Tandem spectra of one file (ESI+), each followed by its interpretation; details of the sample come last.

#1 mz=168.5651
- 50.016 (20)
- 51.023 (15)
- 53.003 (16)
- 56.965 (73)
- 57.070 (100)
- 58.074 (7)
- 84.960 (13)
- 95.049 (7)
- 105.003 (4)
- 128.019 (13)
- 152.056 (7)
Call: No formula scored well. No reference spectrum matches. Observed at 1.1 min.

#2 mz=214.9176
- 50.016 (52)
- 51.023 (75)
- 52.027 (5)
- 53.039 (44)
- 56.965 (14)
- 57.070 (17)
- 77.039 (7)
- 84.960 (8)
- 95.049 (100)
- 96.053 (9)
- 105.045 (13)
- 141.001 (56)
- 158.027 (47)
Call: No formula scored well. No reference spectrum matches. Observed at 1.1 min.

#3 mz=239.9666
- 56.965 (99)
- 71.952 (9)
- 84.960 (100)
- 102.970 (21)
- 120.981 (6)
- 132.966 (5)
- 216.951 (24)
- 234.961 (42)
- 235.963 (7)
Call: Likely inorganic or metal-containing ion. Observed at 1.1 min.

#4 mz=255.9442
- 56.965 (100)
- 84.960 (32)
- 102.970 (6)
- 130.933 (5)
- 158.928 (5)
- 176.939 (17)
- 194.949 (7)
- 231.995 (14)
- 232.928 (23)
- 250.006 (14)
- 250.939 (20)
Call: Likely inorganic or metal-containing ion. Observed at 1.1 min.

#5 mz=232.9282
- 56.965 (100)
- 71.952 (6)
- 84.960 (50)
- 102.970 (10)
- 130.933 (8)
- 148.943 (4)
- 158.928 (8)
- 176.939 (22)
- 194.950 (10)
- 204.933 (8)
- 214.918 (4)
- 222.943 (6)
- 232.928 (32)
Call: Likely inorganic or metal-containing ion. Observed at 1.1 min.

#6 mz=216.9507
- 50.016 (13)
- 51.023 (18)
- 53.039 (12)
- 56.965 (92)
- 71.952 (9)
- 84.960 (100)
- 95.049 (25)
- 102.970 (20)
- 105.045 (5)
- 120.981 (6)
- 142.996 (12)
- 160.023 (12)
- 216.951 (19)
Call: No formula scored well. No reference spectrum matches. Observed at 1.1 min.

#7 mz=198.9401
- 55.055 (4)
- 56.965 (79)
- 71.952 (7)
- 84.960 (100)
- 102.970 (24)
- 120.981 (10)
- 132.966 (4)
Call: Likely inorganic or metal-containing ion. Observed at 1.1 min.

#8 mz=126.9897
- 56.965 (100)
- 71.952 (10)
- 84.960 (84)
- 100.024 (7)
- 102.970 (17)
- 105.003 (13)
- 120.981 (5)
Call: Likely inorganic or metal-containing ion. Observed at 1.1 min.

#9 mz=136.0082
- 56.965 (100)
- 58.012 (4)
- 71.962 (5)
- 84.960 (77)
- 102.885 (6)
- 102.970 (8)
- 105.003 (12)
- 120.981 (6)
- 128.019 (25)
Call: Likely inorganic or metal-containing ion. Observed at 1.1 min.

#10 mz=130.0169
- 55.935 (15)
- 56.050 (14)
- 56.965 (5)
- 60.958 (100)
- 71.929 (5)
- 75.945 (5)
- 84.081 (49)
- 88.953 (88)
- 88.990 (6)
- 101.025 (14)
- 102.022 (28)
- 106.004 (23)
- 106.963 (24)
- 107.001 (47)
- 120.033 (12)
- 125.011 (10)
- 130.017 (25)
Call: Mass differences fit CO to 102.022. No formula scored well. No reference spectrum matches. Observed at 1.1 min.

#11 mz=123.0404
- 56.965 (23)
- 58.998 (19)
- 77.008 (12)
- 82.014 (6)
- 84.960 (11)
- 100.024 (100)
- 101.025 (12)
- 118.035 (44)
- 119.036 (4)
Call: Reads as magnesium adduct ion (MgC4H7N2O+). Observed at 1.1 min.

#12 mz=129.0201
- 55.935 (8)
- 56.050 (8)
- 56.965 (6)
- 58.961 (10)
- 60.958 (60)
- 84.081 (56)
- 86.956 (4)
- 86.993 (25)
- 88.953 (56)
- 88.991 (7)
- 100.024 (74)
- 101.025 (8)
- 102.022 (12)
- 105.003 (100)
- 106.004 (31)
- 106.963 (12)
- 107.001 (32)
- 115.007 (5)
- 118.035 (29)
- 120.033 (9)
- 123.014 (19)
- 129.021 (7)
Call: Mass differences fit C5H8 to 60.958. No formula scored well. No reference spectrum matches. Observed at 1.1 min.

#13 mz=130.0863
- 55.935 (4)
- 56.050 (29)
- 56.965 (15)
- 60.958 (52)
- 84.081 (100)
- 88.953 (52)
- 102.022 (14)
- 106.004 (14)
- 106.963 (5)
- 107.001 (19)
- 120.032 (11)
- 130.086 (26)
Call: [M+H]+ of C6H11NO2, probably Pipecolic acid, O=C(O)C1CCCCN1. Observed at 1.1 min.

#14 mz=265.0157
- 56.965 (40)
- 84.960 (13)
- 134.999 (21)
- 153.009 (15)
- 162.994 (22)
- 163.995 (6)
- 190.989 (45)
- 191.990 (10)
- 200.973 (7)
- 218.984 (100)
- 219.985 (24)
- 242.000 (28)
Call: Likely metal adduct ion. Observed at 1.1 min.

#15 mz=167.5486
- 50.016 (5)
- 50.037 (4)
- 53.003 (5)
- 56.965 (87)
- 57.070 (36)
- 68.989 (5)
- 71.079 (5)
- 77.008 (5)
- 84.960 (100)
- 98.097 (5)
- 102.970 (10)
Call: Likely inorganic or metal-containing ion. Observed at 1.1 min.

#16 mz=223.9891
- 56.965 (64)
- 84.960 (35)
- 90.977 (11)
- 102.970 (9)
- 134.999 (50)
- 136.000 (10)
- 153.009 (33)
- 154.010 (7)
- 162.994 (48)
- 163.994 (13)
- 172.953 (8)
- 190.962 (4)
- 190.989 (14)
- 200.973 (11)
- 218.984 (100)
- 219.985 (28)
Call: Likely inorganic or metal-containing ion. This scan alone may not settle the call. Observed at 1.1 min.

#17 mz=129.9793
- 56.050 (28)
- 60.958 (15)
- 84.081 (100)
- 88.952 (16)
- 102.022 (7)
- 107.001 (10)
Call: Reads as nickel adduct ion (NiC3H6NO+). This scan alone may not settle the call. Observed at 1.1 min.

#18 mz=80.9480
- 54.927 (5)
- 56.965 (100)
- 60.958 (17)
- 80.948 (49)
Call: Likely inorganic or metal-containing ion. Observed at 1.1 min.

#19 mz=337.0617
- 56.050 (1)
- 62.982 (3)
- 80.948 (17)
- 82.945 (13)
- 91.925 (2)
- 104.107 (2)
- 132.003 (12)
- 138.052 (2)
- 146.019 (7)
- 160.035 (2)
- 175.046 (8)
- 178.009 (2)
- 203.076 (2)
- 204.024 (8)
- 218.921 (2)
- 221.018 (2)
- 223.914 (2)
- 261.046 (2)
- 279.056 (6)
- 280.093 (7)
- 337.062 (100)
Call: By mass alone: 104.107 C5H14NO+, 56.050 C3H6N+. No formula scored well. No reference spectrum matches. Observed at 1.2 min.

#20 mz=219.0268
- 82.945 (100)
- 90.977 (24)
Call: Likely inorganic or metal-containing ion. This scan alone may not settle the call. Observed at 1.2 min.

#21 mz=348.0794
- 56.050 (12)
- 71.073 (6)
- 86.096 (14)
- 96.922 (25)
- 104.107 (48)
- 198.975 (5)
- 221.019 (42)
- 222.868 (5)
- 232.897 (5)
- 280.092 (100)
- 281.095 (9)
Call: By mass alone: 104.107 C5H14NO+, 86.096 C5H12N+, 56.050 C3H6N+. Commonly read as 104.107 (choline), though other structures fit. No formula scored well. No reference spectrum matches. Observed at 1.2 min.

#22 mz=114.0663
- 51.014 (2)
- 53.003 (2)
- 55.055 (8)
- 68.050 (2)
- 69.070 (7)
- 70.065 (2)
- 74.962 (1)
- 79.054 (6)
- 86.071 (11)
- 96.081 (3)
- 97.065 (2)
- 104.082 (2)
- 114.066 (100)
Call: [M+H]+ of C4H7N3O; best candidate, uncertain: Creatinine, CN1CC(=O)NC1=N. Observed at 1.2 min.

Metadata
Source: Homo sapiens
Instrument: Q Exactive
Clinical group: first episode psychosis
Material: plasma
Title: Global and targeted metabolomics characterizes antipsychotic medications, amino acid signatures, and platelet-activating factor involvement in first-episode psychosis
